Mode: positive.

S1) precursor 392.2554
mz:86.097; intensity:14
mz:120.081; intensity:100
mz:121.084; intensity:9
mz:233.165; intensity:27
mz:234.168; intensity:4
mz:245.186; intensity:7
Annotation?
[M+H]+ of C21H33N3O4; a weak lead is Phe-Leu-Leu, CC(C)CC(NC(=O)C(CC(C)C)NC(=O)C(N)Cc1ccccc1)C(=O)O or something close to it. Class: Polypeptides. Confidence 0.53. tR 257 s.
Structure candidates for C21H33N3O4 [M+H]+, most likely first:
  Phe-Leu-Leu, CC(C)CC(NC(=O)C(CC(C)C)NC(=O)C(N)Cc1ccccc1)C(=O)O 0.34
  Phe-Leu-Ile, CCC(C)C(NC(=O)C(CC(C)C)NC(=O)C(N)Cc1ccccc1)C(=O)O 0.14
  Phe-Ile-Leu, CCC(C)C(NC(=O)C(N)Cc1ccccc1)C(=O)NC(CC(C)C)C(=O)O 0.08
  Phe-Ile-Ile, CCC(C)C(NC(=O)C(NC(=O)C(N)Cc1ccccc1)C(C)CC)C(=O)O 0.05
  other 0.39
Peak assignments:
  245.186: C12H25N2O3+
  233.165: C14H21N2O+
  120.081: C8H10N+
  86.097: C5H12N+

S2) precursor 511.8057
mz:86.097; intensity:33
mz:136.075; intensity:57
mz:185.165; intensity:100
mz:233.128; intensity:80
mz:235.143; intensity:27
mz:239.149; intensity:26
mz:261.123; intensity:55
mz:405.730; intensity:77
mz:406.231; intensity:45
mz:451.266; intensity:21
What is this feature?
Small ions: 86.097 C5H12N+. No formula scored well. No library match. tR 255 s.

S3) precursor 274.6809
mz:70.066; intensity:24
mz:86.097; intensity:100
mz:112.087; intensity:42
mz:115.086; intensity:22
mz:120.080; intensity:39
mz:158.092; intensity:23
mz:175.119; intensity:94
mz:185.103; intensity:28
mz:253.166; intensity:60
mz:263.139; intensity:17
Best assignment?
Small ions: 70.066 C4H8N+. No formula scored well. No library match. tR 226 s.

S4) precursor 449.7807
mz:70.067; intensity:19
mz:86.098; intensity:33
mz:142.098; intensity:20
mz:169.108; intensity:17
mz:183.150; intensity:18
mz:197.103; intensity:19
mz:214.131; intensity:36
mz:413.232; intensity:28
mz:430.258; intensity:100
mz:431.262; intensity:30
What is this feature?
Small ions: 169.108 C7H13N4O+. No formula scored well. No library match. tR 264 s.

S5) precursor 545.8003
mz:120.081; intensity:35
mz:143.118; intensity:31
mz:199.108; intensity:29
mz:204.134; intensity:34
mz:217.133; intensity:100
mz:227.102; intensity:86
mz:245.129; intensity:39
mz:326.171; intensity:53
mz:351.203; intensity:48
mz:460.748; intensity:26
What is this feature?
Small ions: 120.081 C8H10N+. No formula scored well. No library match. tR 252 s.

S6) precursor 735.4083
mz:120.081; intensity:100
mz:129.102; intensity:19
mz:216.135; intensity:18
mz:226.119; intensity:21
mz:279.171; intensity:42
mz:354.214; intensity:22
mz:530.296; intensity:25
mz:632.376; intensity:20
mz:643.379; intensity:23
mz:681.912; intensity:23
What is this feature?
C39H55N6O8+; most likely C39H54N6O8 as [M+H]+. No structure assigned. This scan alone may not settle the call. Confidence 0.74. tR 261 s.
Structure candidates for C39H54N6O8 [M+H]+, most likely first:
  CC(C)CC(N)C(=O)NC(C(=O)NC(Cc1ccc(O)cc1)C(=O)N1CCCC1C(=O)NC(Cc1ccccc1)C(=O)N1CCCC1C(=O)O)C(C)C 0.27
  other 0.73
Peak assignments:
  643.379: C33H51N6O7+
  632.376: C33H52N4O8+•
  530.296: C27H40N5O6+
  279.171: C15H23N2O3+
  226.119: C10H16N3O3+
  216.135: C9H18N3O3+
  120.081: C8H10N+

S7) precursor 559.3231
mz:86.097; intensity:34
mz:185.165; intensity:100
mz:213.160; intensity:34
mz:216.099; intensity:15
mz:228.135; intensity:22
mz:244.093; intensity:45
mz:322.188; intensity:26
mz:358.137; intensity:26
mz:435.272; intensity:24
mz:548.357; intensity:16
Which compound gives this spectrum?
Small ions: 86.097 C5H12N+. No formula scored well. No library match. tR 258 s.

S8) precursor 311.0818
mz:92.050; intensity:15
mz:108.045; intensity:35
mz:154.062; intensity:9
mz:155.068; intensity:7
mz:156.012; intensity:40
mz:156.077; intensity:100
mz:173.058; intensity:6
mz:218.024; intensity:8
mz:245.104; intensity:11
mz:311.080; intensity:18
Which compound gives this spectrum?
Likely Sulfadimethoxine, COc1cc(NS(=O)(=O)c2ccc(N)cc2)nc(OC)n1 (C12H14N4O4S, [M+H]+). Class: Benzene and substituted derivatives. Confidence 0.79. tR 263 s.
Structure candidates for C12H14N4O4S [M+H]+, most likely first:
  Sulfadimethoxine, COc1cc(NS(=O)(=O)c2ccc(N)cc2)nc(OC)n1 0.79
  sulphamoprine, COc1cc(OC)nc(NS(=O)(=O)c2ccc(N)cc2)n1 0.09
  Sulfadoxine, COc1ncnc(NS(=O)(=O)c2ccc(N)cc2)c1OC 0.05
  other 0.07
Peak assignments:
  311.080: C12H15N4O4S+ precursor
  245.104: C12H13N4O2+
  218.024: C6H8N3O4S+ (*S(=O)(=O)Nc1cc(OC)nc(OC)n1)
  156.077: C6H10N3O2+ (*Nc1cc(OC)nc(OC)n1)
  156.012: C6H6NO2S+ (*S(=O)(=O)c1ccc(N)cc1)
  154.062: C6H8N3O2+ (*Nc1cc(OC)nc(OC)n1)
  108.045: C6H6NO+
  92.050: C6H6N+ (*c1ccc(N)cc1)

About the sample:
Source given for the study: food fermentation metagenome
Instrument: maXis
Preparation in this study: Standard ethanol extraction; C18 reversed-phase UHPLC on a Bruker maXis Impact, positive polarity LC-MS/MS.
Food category: Cheese_blend_of_milks_soft_bloomy
Extract: ethanol
Material: bloomy cheese
Method: C18 RP-UHPLC, positive, maXis Impact
Study: GFOP - Food - Plate7 cheese
